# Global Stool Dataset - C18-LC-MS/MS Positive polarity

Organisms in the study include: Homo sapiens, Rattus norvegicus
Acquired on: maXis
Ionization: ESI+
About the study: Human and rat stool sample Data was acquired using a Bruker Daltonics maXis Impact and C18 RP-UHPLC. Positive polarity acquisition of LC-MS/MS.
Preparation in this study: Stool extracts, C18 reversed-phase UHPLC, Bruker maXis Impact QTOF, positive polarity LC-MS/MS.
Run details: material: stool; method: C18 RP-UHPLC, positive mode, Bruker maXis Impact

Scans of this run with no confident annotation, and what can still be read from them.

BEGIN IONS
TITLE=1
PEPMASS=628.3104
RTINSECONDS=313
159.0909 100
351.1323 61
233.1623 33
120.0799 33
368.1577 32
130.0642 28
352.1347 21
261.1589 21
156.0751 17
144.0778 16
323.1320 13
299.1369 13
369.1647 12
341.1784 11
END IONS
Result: Tentative composition C35H42N5O6+. Confidence 0.59.
Peak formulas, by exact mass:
m/z 351.1323 C20H19N2O4+
m/z 341.1784 C15H25N4O5+
m/z 323.1320 C14H19N4O5+
m/z 299.1369 C17H19N2O3+
m/z 261.1589 C15H21N2O2+
m/z 159.0909 C10H11N2+
m/z 156.0751 C6H10N3O2+
m/z 130.0642 C9H8N+
m/z 120.0799 C8H10N+

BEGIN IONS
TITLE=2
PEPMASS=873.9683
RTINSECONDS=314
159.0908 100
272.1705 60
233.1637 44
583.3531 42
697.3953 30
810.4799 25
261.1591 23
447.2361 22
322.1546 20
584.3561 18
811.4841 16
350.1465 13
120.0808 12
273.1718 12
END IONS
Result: Small ions: 159.0908 C10H11N2+, 120.0808 C8H10N+. Formula: undetermined. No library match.

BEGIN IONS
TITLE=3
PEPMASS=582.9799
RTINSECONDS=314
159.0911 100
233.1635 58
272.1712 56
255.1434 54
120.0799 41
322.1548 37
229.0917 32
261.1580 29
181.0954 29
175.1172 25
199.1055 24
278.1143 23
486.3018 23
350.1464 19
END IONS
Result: Small ions: 120.0799 C8H10N+. Formula: undetermined. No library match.

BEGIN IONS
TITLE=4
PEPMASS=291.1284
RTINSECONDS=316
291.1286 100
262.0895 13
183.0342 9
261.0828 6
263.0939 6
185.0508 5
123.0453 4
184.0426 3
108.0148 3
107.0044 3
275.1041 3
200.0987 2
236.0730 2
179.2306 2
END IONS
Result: The ion is C20H20P+.

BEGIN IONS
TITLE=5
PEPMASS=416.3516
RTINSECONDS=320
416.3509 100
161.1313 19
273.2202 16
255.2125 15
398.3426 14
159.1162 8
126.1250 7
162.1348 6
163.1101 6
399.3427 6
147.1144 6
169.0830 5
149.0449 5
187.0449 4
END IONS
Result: The ion is C27H46NO2+. Possibly formed in the source.

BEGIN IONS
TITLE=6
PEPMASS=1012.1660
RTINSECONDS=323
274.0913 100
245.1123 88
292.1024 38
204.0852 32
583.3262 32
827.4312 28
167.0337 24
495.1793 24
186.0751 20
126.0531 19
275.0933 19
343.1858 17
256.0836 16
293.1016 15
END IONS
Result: Formula: undetermined. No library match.

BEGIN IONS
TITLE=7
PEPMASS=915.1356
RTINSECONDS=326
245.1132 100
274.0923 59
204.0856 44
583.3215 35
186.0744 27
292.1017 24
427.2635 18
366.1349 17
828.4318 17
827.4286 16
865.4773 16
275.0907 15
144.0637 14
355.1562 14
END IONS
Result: Formula: undetermined. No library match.

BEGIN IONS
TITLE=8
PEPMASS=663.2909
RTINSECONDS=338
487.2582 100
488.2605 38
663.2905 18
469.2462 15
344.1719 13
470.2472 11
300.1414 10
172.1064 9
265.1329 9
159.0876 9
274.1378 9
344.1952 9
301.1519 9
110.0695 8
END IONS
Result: Neutral losses: C6H8O6 to 487.2582. Formula: undetermined. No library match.
